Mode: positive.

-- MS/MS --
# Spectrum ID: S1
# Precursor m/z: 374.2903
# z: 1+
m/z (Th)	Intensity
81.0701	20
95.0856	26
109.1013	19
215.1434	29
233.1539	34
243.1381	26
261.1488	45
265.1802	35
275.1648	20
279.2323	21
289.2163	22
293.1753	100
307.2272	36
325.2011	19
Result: C20H40NO5+; most likely C20H36O5 as [M+NH4]+. No structure assigned. Much of the strong signal is not assigned to this ion. Eluted at 620 s.

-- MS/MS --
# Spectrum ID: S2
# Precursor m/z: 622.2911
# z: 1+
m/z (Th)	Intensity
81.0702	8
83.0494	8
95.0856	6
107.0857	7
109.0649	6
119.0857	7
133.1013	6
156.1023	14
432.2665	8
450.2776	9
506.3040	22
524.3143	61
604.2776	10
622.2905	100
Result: Precursor loses H3PO4 to 524.3143. Fragments with one fitting formula: 156.1023 C8H14NO2+, 133.1013 C10H13+, 119.0857 C9H11+, 109.0649 C7H9O+, 107.0857 C8H11+, 95.0856 C7H11+, 83.0494 C5H7O+, 81.0702 C6H9+. Candidate ion formulas, none certain: C33H46NNaO7P+, score 0.16. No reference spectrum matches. Eluted at 616 s.

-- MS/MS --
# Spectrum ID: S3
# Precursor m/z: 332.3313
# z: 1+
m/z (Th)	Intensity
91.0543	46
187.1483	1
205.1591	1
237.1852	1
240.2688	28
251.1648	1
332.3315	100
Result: [M]+ of C23H42N; a weak lead is Benzyl-dimethyl-tetradecylammonium, CCCCCCCCCCCCCC[N+](C)(C)Cc1ccccc1 or something close to it. Eluted at 610 s.
Chance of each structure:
  Benzyl-dimethyl-tetradecylammonium, CCCCCCCCCCCCCC[N+](C)(C)Cc1ccccc1 as [M]+: 0.62
  Piptamine(antibiotic), CCCCCCCCCCCCCCCN(C)Cc1ccccc1 as [M+H]+: 0.04
  N-benzylhexadecan-1-amine, CCCCCCCCCCCCCCCCNCc1ccccc1 as [M+H]+: 0.03
  something else: 0.31
Annotated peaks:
  91.0543 = C7H7+
  240.2688 = C16H34N+ loss of C7H8
  332.3315 = C23H42N+ (precursor)

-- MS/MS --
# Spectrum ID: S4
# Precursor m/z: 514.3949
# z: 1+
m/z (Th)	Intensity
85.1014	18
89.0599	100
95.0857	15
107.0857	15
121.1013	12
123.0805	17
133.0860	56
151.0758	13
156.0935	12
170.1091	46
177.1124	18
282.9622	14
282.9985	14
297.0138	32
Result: [M+NH4]+ of C25H52O9; best candidate, uncertain: CCCCCCCCCOCCOCCOCCOCCOCCOCCOCCOCCO. Likely class: Organooxygen compounds. A better scan would help confirm this. Eluted at 607 s.
Chance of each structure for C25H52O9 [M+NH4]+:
  CCCCCCCCCOCCOCCOCCOCCOCCOCCOCCOCCO: 0.55
  something else: 0.45
Annotated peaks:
  85.1014 = C6H13+
  89.0599 = C4H9O2+
  95.0857 = C7H11+
  107.0857 = C8H11+
  121.1013 = C9H13+
  123.0805 = C8H11O+
  133.0860 = C6H13O3+
  151.0758 = C9H11O2+
  156.0935 = C12H12+•
  170.1091 = C13H14+•
  177.1124 = C8H17O4+

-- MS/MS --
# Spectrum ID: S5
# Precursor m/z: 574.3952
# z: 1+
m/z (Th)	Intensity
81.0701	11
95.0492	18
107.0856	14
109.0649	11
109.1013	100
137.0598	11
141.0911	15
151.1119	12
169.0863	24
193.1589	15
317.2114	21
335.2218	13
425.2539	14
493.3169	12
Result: Ion formula probably C30H56NO9+. Another ion of the same compound would help confirm this. Eluted at 619 s.
Annotated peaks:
  81.0701 = C6H9+
  95.0492 = C6H7O+
  107.0856 = C8H11+
  109.0649 = C7H9O+
  109.1013 = C8H13+
  137.0598 = C8H9O2+
  141.0911 = C8H13O2+
  151.1119 = C10H15O+
  169.0863 = C9H13O3+
  193.1589 = C13H21O+
  493.3169 = C28H45O7+ loss of C2H11NO2

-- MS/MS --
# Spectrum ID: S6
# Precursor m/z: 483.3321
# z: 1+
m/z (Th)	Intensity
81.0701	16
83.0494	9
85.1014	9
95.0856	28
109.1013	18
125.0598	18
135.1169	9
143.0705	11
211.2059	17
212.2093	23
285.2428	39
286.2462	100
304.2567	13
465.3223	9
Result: Ion formula C27H47O7+; adduct and structure open. A better scan would help confirm this. Eluted at 609 s.
Annotated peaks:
  81.0701 = C6H9+
  83.0494 = C5H7O+
  85.1014 = C6H13+
  95.0856 = C7H11+
  109.1013 = C8H13+
  125.0598 = C7H9O2+
  135.1169 = C10H15+
  143.0705 = C7H11O3+
  211.2059 = C14H27O+
  285.2428 = C17H33O3+
  465.3223 = C27H45O6+ loss of H2O

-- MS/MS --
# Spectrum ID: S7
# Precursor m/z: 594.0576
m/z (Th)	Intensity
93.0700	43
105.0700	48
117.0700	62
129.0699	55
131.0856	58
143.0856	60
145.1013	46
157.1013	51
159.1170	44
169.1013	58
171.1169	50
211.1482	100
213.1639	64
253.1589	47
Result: Fragments with one fitting formula: 171.1169 C13H15+, 169.1013 C13H13+, 159.1170 C12H15+, 157.1013 C12H13+, 145.1013 C11H13+, 143.0856 C11H11+, 131.0856 C10H11+, 129.0699 C10H9+, 117.0700 C9H9+, 105.0700 C8H9+, 93.0700 C7H9+. No formula scored well. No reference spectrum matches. Eluted at 620 s.

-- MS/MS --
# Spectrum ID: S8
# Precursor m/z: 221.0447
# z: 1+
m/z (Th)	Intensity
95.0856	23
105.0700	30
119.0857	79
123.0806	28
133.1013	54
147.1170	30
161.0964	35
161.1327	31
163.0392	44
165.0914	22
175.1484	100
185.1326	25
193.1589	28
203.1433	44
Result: C11H9O5+; most likely C11H8O5 as [M+H]+. No structure assigned. Much of the strong signal is not assigned to this ion. Eluted at 592 s.

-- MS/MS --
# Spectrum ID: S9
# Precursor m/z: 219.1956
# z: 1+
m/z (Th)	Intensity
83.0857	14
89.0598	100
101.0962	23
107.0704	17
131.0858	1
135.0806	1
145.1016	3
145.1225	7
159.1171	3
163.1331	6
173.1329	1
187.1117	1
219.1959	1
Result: [M+H]+ of C12H26O3, probably 1-[2-(2-butoxyethoxy)ethoxy]butane, CCCCOCCOCCOCCCC. Likely class: Organooxygen compounds. Eluted at 602 s.
Chance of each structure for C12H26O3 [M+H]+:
  1-[2-(2-butoxyethoxy)ethoxy]butane, CCCCOCCOCCOCCCC: 0.71
  something else: 0.29
Annotated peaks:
  83.0857 = C6H11+
  101.0962 = C6H13O+
  107.0704 = C4H11O3+
  145.1225 = C8H17O2+ loss of C4H10O
  163.1331 = C8H19O3+ loss of C4H8
  219.1959 = C12H27O3+ (precursor)

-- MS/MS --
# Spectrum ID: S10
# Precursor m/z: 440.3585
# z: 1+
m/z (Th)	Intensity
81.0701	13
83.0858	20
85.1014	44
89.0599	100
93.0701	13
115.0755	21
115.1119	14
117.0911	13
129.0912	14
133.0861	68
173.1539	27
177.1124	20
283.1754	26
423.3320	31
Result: [M+NH4]+ of C22H46O7; a weak lead is CCCCCCCCCCOCCOCCOCCOCCOCCOCCO or something close to it. Likely class: Organooxygen compounds. Eluted at 611 s.
Chance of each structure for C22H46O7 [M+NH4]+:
  CCCCCCCCCCOCCOCCOCCOCCOCCOCCO: 0.44
  CC(C)CCCCCCCOCCOCCOCCOCCOCCOCCO: 0.05
  something else: 0.51
Annotated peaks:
  81.0701 = C6H9+
  83.0858 = C6H11+
  85.1014 = C6H13+
  89.0599 = C4H9O2+
  93.0701 = C7H9+
  115.0755 = C6H11O2+
  115.1119 = C7H15O+
  117.0911 = C6H13O2+
  129.0912 = C7H13O2+
  133.0861 = C6H13O3+
  173.1539 = C10H21O2+
  177.1124 = C8H17O4+
  283.1754 = C12H27O7+
  423.3320 = C22H47O7+ loss of NH3

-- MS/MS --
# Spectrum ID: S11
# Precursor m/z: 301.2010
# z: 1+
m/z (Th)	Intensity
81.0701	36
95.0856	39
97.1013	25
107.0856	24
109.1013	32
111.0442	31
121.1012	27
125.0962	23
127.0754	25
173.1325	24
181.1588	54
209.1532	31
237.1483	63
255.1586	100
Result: Ion formula probably C16H29O5+. Eluted at 607 s.
Annotated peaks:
  81.0701 = C6H9+
  95.0856 = C7H11+
  97.1013 = C7H13+
  107.0856 = C8H11+
  109.1013 = C8H13+
  111.0442 = C6H7O2+
  121.1012 = C9H13+
  125.0962 = C8H13O+
  127.0754 = C7H11O2+
  173.1325 = C13H17+
  181.1588 = C12H21O+
  209.1532 = C13H21O2+ loss of C3H8O3
  237.1483 = C14H21O3+ loss of C2H8O2
  255.1586 = C14H23O4+ loss of C2H6O

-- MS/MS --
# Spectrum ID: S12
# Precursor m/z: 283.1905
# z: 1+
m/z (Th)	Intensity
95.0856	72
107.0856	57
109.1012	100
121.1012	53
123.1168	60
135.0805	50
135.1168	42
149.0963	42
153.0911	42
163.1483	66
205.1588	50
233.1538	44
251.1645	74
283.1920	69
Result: C16H27O4+; most likely C16H26O4 as [M+H]+. No structure assigned. Eluted at 609 s.
Annotated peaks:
  95.0856 = C7H11+
  107.0856 = C8H11+
  109.1012 = C8H13+
  121.1012 = C9H13+
  123.1168 = C9H15+
  135.0805 = C9H11O+
  135.1168 = C10H15+
  149.0963 = C10H13O+
  153.0911 = C9H13O2+
  163.1483 = C12H19+
  205.1588 = C14H21O+ loss of C2H6O3
  233.1538 = C15H21O2+ loss of CH6O2
  251.1645 = C15H23O3+ loss of CH4O
  283.1920 = C16H27O4+ (precursor)

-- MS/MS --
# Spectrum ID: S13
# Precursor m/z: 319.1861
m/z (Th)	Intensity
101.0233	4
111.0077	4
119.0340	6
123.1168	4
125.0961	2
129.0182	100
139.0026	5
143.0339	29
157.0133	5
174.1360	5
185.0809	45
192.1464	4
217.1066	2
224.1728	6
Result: Fragments with one fitting formula: 143.0339 C6H7O4+, 129.0182 C5H5O4+, 119.0340 C4H7O4+. No formula scored well. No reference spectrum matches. Eluted at 590 s.

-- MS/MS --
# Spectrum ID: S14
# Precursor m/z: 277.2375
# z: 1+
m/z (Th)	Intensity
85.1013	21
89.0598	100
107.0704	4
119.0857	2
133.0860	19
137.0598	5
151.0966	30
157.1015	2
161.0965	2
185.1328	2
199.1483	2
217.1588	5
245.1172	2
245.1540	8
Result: [M+H]+ of C15H32O4, probably 2-[2-(2-nonoxyethoxy)ethoxy]ethanol, CCCCCCCCCOCCOCCOCCO. Likely class: Organooxygen compounds. Eluted at 606 s.
Chance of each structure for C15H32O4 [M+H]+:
  2-[2-(2-nonoxyethoxy)ethoxy]ethanol, CCCCCCCCCOCCOCCOCCO: 0.72
  2-[2-[2-(2-methyloctoxy)ethoxy]ethoxy]ethanol, CCCCCCC(C)COCCOCCOCCO: 0.03
  something else: 0.25
Annotated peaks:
  85.1013 = C6H13+
  107.0704 = C4H11O3+
  151.0966 = C6H15O4+

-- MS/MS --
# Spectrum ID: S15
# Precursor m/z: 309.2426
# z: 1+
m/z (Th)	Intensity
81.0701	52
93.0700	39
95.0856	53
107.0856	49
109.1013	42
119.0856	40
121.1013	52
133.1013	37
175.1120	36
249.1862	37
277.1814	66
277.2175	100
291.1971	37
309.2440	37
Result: C19H33O3+; most likely C19H32O3 as [M+H]+. No structure assigned. Eluted at 610 s.
Annotated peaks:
  81.0701 = C6H9+
  93.0700 = C7H9+
  95.0856 = C7H11+
  107.0856 = C8H11+
  109.1013 = C8H13+
  119.0856 = C9H11+
  121.1013 = C9H13+
  133.1013 = C10H13+
  249.1862 = C16H25O2+ loss of C3H8O
  277.2175 = C18H29O2+ loss of CH4O
  309.2440 = C19H33O3+ (precursor)

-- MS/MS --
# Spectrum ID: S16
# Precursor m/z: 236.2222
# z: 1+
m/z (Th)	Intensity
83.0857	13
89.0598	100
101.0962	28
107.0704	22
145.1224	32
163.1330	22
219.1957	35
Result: [M+NH4]+ of C12H26O3, probably 1-[2-(2-butoxyethoxy)ethoxy]butane, CCCCOCCOCCOCCCC. Likely class: Organooxygen compounds. Eluted at 602 s.
Chance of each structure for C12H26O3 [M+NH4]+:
  1-[2-(2-butoxyethoxy)ethoxy]butane, CCCCOCCOCCOCCCC: 0.80
  something else: 0.20
Annotated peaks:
  83.0857 = C6H11+
  101.0962 = C6H13O+
  107.0704 = C4H11O3+
  163.1330 = C8H19O3+ loss of C4H11N
  219.1957 = C12H27O3+ loss of NH3

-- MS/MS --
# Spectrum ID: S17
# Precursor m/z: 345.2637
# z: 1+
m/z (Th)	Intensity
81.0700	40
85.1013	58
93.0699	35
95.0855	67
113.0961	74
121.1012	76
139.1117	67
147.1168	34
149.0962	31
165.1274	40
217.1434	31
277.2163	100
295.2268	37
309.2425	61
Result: Tentatively the lipid FA 18:1;O3 methyl ester (C19H36O5, [M+H]+). Eluted at 608 s.
Annotated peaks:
  81.0700 = C6H9+
  85.1013 = C6H13+
  93.0699 = C7H9+
  95.0855 = C7H11+
  113.0961 = C7H13O+
  121.1012 = C9H13+
  139.1117 = C9H15O+
  147.1168 = C11H15+
  149.0962 = C10H13O+
  165.1274 = C11H17O+
  217.1434 = C11H21O4+
  277.2163 = C18H29O2+ loss of CH8O3
  295.2268 = C18H31O3+ loss of CH6O2
  309.2425 = C19H33O3+ loss of 2 H2O

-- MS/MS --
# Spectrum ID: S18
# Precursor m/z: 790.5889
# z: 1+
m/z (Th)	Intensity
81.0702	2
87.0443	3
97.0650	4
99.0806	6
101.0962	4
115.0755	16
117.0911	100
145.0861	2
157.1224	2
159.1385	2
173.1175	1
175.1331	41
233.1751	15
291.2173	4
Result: [M+NH4]+ of C39H80O14, probably CC(O)COC(C)COC(C)COC(C)COC(C)COC(C)COC(C)COC(C)COC(C)COC(C)COC(C)COC(C)COC(C)CO. Likely class: Organooxygen compounds. Eluted at 611 s.
Chance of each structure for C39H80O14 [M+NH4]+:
  CC(O)COC(C)COC(C)COC(C)COC(C)COC(C)COC(C)COC(C)COC(C)COC(C)COC(C)COC(C)COC(C)CO: 0.76
  something else: 0.24
Annotated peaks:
  99.0806 = C6H11O+
  101.0962 = C6H13O+
  115.0755 = C6H11O2+
  117.0911 = C6H13O2+
  175.1331 = C9H19O3+
  233.1751 = C12H25O4+

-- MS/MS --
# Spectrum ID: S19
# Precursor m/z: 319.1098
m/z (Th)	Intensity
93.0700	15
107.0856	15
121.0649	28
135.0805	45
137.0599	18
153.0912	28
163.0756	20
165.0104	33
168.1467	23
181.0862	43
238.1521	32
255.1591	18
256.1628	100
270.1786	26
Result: Fragments with one fitting formula: 153.0912 C9H13O2+, 137.0599 C8H9O2+, 135.0805 C9H11O+, 121.0649 C8H9O+, 107.0856 C8H11+, 93.0700 C7H9+. No formula scored well. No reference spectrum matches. Eluted at 597 s.

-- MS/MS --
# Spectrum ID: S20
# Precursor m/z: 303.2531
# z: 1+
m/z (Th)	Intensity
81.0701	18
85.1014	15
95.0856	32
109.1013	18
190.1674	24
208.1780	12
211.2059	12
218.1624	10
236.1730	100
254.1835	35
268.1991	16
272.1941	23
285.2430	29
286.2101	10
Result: C17H35O4+; most likely C17H34O4 as [M+H]+. No structure assigned. Much of the strong signal is not assigned to this ion. Eluted at 610 s.

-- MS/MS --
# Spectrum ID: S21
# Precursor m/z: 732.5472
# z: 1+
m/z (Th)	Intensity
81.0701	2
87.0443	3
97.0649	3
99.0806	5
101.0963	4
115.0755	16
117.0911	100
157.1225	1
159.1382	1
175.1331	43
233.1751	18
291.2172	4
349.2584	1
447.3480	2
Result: [M+NH4]+ of C36H74O13, probably PPG (12), CC(O)COC(C)COC(C)COC(C)COC(C)COC(C)COC(C)COC(C)COC(C)COC(C)COC(C)COC(C)CO. Likely class: Organooxygen compounds. Eluted at 596 s.
Chance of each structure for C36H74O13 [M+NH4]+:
  PPG (12), CC(O)COC(C)COC(C)COC(C)COC(C)COC(C)COC(C)COC(C)COC(C)COC(C)COC(C)COC(C)CO: 0.89
  something else: 0.11
Annotated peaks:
  99.0806 = C6H11O+
  115.0755 = C6H11O2+
  117.0911 = C6H13O2+
  175.1331 = C9H19O3+
  233.1751 = C12H25O4+
  291.2172 = C15H31O5+

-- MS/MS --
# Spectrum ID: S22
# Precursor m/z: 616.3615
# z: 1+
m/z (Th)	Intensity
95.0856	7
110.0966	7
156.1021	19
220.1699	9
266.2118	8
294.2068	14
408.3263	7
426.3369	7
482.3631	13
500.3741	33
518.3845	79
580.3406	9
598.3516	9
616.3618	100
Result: Precursor loses H2O to 598.3516, 2 H2O to 580.3406, H3PO4 to 518.3845. Fragments with one fitting formula: 156.1021 C8H14NO2+, 110.0966 C7H12N+, 95.0856 C7H11+. Candidate ion formulas, none certain: C33H55KNO7+, score 0.23. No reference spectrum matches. Eluted at 604 s.

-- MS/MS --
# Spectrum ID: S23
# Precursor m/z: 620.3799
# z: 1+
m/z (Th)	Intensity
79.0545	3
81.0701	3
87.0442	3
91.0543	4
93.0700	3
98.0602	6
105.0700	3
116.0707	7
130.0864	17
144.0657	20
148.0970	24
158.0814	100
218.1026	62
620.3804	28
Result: Ion formula probably C34H54NO9+. A better scan would help confirm this. Eluted at 603 s.
Annotated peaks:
  91.0543 = C7H7+
  158.0814 = C7H12NO3+
  218.1026 = C9H16NO5+
  620.3804 = C34H54NO9+ (precursor)

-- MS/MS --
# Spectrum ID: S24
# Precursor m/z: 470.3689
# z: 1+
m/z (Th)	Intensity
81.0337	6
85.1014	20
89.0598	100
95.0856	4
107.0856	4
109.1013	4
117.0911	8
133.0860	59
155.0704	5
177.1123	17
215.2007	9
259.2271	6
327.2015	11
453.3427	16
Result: [M+NH4]+ of C23H48O8; best candidate, uncertain: CCCCCCCCCOCCOCCOCCOCCOCCOCCOCCO. Eluted at 607 s.
Chance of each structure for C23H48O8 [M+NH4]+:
  CCCCCCCCCOCCOCCOCCOCCOCCOCCOCCO: 0.60
  something else: 0.40
Annotated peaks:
  81.0337 = C5H5O+
  85.1014 = C6H13+
  89.0598 = C4H9O2+
  95.0856 = C7H11+
  107.0856 = C8H11+
  109.1013 = C8H13+
  117.0911 = C6H13O2+
  133.0860 = C6H13O3+
  155.0704 = C8H11O3+
  177.1123 = C8H17O4+
  215.2007 = C13H27O2+
  327.2015 = C14H31O8+
  453.3427 = C23H49O8+ loss of NH3

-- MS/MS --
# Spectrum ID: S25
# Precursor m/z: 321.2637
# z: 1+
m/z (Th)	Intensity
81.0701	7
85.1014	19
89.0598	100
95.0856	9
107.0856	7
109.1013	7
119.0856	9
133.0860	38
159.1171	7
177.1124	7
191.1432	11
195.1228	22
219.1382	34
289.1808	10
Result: [M+H]+ of C17H36O5; a weak lead is 2-[2-[2-(2-nonoxyethoxy)ethoxy]ethoxy]ethanol, CCCCCCCCCOCCOCCOCCOCCO or something close to it. Eluted at 607 s.
Chance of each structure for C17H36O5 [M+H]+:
  2-[2-[2-(2-nonoxyethoxy)ethoxy]ethoxy]ethanol, CCCCCCCCCOCCOCCOCCOCCO: 0.27
  something else: 0.73
Annotated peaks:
  81.0701 = C6H9+
  85.1014 = C6H13+
  95.0856 = C7H11+
  107.0856 = C8H11+
  109.1013 = C8H13+
  119.0856 = C9H11+
  159.1171 = C12H15+
  195.1228 = C8H19O5+

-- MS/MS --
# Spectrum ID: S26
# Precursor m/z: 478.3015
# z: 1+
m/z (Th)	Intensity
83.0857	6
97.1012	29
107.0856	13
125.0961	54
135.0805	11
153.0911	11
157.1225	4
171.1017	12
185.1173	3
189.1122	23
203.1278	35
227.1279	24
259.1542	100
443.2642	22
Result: Ion formula probably C23H44NO9+. Eluted at 604 s.
Annotated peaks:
  83.0857 = C6H11+
  97.1012 = C7H13+
  107.0856 = C8H11+
  125.0961 = C8H13O+
  135.0805 = C9H11O+
  153.0911 = C9H13O2+
  157.1225 = C9H17O2+
  171.1017 = C9H15O3+
  189.1122 = C9H17O4+
  203.1278 = C10H19O4+
  227.1279 = C12H19O4+
  259.1542 = C13H23O5+
  443.2642 = C23H39O8+ loss of H2O + NH3

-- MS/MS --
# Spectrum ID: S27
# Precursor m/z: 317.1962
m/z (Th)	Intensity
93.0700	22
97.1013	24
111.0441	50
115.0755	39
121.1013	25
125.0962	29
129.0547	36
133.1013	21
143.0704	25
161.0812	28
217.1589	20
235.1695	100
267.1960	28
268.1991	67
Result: C16H29O6+; most likely C16H28O6 as [M+H]+. No structure assigned. Eluted at 600 s.
Annotated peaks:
  93.0700 = C7H9+
  97.1013 = C7H13+
  111.0441 = C6H7O2+
  115.0755 = C6H11O2+
  121.1013 = C9H13+
  125.0962 = C8H13O+
  129.0547 = C6H9O3+
  133.1013 = C10H13+
  143.0704 = C7H11O3+
  161.0812 = C7H13O4+
  217.1589 = C15H21O+
  235.1695 = C15H23O2+ loss of CH6O4

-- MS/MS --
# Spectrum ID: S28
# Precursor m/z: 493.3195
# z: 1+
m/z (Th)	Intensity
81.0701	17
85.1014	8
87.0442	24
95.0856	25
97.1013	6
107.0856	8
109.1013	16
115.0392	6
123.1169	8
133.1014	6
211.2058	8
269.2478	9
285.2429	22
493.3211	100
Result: Candidate ion formulas, none certain: C25H49O7S+, score 0.83. Top candidate: [M+H]+ of C25H48O7S. Assuming C25H49O7S+: main product ions: 285.2429 C17H33O3+, 269.2478 C17H33O2+, 211.2058 C14H27O+, 133.1014 C10H13+, 123.1169 C9H15+, 115.0392 C5H7O3+, 109.1013 C8H13+, 107.0856 C8H11+, 97.1013 C7H13+, 95.0856 C7H11+, 87.0442 C4H7O2+, 85.1014 C6H13+, 81.0701 C6H9+. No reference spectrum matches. Eluted at 596 s.

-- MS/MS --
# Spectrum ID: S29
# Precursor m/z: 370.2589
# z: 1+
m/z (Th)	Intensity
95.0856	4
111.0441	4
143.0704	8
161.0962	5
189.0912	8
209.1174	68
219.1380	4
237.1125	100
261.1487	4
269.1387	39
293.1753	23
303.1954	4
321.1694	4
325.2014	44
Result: Ion formula probably C20H36NO5+. Eluted at 610 s.
Annotated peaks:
  95.0856 = C7H11+
  143.0704 = C7H11O3+
  161.0962 = C11H13O+
  189.0912 = C12H13O2+
  209.1174 = C12H17O3+
  269.1387 = C14H21O5+
  293.1753 = C17H25O4+ loss of C3H11NO
  325.2014 = C18H29O5+ loss of C2H7N

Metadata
Acquired on: Q Exactive
Study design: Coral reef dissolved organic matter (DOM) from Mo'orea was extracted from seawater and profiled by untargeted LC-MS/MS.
Method: Q Exactive LC-MS/MS, PPL extract
Run type: standard
Study: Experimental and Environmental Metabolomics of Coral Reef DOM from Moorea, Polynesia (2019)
